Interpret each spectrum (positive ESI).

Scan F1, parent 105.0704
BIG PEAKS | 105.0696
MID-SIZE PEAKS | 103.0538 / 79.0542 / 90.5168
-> The ion is C8H9+. It comes off at 12.6 min.

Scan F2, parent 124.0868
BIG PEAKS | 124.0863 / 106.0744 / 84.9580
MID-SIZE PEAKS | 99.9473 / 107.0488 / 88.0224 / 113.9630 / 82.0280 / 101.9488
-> The ion is C6H10N3+. A better scan would help confirm this. It comes off at 12.8 min.

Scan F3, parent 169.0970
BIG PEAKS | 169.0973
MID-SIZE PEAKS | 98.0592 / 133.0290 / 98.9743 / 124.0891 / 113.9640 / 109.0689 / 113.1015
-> Best ion formula, uncertain: C8H13N2O2+. A better scan would help confirm this. It comes off at 12.9 min.

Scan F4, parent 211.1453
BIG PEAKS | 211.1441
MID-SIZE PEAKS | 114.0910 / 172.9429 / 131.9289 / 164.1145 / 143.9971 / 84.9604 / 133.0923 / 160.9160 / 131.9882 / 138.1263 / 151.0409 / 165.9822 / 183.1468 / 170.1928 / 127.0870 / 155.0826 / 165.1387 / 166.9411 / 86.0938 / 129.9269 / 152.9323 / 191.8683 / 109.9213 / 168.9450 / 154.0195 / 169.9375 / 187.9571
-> The ion is C11H19N2O2+. A better scan would help confirm this. It comes off at 12.4 min.

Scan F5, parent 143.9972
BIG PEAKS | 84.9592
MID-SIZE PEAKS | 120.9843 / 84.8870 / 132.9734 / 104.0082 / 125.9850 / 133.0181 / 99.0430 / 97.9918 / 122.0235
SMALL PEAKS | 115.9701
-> Reads as inorganic or metal-containing ion. Confidence 0.80. It comes off at 12.6 min.

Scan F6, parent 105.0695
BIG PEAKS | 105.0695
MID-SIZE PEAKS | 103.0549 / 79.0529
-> The ion is C8H9+. It comes off at 13.0 min.

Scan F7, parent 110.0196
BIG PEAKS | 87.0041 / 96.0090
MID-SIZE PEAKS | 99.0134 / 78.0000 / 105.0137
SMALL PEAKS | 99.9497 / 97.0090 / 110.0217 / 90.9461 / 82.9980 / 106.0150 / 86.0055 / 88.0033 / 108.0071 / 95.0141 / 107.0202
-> Probably not a sample metabolite as such: magnesium adduct ion, MgC2H7O2Na+. Confidence 0.81. It comes off at 12.4 min.

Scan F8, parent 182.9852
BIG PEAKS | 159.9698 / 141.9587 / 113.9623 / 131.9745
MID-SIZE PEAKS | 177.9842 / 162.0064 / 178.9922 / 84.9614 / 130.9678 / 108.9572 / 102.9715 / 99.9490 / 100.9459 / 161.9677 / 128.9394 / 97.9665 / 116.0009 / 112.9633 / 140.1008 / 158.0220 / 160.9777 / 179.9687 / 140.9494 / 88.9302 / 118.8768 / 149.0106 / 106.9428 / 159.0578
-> Reads as inorganic or metal-containing ion. Confidence 0.65. It comes off at 12.6 min.

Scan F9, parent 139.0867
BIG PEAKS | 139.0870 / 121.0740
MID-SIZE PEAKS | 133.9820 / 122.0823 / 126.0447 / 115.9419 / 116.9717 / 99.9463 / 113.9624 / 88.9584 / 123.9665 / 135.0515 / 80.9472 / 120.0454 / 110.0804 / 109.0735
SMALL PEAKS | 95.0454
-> Best ion formula, uncertain: C7H11N2O+. A better scan would help confirm this. It comes off at 12.6 min.

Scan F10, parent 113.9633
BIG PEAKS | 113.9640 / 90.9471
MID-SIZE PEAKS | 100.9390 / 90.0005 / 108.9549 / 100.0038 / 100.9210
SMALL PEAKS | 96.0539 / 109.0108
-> Reads as inorganic or metal-containing ion. Confidence 0.80. It comes off at 12.7 min.

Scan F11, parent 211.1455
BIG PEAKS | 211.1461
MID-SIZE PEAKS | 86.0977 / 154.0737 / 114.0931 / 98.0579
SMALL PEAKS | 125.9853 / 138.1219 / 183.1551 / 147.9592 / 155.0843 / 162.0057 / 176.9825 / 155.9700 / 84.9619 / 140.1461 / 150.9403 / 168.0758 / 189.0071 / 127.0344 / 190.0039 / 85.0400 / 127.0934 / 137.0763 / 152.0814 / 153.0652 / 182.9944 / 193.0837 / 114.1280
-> Small ions: 114.1280 C7H16N+, 85.0400 C3H5N2O+. It comes off at 13.0 min.

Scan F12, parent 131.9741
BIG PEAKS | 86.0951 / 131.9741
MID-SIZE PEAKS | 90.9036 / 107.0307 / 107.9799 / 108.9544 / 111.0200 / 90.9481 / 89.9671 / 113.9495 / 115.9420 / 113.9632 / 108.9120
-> Reads as inorganic or metal-containing ion. Confidence 0.65. It comes off at 12.3 min.

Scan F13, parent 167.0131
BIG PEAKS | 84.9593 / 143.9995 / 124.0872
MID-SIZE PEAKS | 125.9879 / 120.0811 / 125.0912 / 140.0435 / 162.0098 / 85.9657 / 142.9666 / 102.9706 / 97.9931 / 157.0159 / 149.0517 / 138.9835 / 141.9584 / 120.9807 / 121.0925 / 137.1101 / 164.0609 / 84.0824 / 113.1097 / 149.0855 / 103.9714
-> Reads as inorganic or metal-containing ion. Confidence 0.80. It comes off at 12.7 min.

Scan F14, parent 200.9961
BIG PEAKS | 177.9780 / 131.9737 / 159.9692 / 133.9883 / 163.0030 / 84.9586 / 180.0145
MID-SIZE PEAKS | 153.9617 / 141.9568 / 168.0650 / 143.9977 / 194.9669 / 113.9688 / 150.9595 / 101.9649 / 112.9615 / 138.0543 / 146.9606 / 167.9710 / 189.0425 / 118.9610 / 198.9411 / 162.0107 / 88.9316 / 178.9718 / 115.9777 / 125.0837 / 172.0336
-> Reads as inorganic or metal-containing ion. Confidence 0.65. It comes off at 12.5 min.

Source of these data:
Source: Escherichia coli
MS platform: maXis 4G
Preparation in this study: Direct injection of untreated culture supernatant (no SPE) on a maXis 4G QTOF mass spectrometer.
Sample: material: culture supernatant; method: direct injection, maXis 4G; setting: American Gut bloom isolates; extract: untreated, no SPE
Title: AMG Bloom Attack untreated supernatant
